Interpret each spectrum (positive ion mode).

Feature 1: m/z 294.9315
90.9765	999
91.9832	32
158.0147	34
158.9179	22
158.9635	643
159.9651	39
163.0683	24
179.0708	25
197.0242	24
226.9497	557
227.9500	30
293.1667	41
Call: Likely inorganic or metal-containing ion. Confidence 0.80. It comes off at 10.2 min.

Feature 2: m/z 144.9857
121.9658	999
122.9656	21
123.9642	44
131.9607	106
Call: Ion formula probably C5H2N2NaS+. Much of the strong signal is not assigned to this ion. It comes off at 10.3 min.

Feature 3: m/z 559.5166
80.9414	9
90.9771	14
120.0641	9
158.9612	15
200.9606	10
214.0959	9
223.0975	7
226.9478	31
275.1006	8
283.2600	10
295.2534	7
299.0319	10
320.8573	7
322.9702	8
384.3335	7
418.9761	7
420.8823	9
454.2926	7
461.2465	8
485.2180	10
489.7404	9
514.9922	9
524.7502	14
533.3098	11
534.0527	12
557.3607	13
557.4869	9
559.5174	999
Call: Ion formula probably C34H68N2NaO2+. Another ion of the same compound would help confirm this. It comes off at 10.3 min.

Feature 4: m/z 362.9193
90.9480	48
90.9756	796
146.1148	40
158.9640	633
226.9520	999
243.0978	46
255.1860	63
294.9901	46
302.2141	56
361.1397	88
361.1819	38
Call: Likely inorganic or metal-containing ion. Confidence 0.80. It comes off at 10.3 min.

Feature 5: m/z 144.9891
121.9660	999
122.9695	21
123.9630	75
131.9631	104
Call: Likely inorganic or metal-containing ion. Confidence 0.80. It comes off at 10.3 min.

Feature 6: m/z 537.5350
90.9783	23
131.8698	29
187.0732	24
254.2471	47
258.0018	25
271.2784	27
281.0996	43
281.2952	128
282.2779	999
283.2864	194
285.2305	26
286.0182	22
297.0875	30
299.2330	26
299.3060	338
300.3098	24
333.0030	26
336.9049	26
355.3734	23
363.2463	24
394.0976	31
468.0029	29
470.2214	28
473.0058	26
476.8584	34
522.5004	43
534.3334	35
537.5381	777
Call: Tentative formulas, best first: C34H69N2O2+, score 0.60. Top candidate: [M+H]+ of C34H68N2O2. It comes off at 10.4 min.

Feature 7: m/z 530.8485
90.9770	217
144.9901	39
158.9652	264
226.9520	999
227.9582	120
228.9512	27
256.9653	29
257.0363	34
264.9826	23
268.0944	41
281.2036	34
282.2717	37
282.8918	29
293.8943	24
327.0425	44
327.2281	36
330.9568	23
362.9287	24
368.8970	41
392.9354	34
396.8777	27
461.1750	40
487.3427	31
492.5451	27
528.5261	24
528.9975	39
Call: Likely inorganic or metal-containing ion. Confidence 0.80. It comes off at 10.4 min.

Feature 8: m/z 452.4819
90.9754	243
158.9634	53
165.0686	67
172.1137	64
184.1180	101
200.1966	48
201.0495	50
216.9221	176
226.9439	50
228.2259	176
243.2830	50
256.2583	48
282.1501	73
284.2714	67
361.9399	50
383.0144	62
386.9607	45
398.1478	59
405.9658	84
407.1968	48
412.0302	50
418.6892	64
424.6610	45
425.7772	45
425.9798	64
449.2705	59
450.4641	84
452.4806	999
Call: Ion formula probably C30H62NO+. This scan alone may not settle the call. It comes off at 10.4 min.

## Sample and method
Species: Homo sapiens
Instrument: impact
Extract: ethanol-water (9:1)
Time: day 0
Material: feces
Clinical group: healthy
Method: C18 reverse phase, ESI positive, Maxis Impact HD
Title: Malawi Legume Study
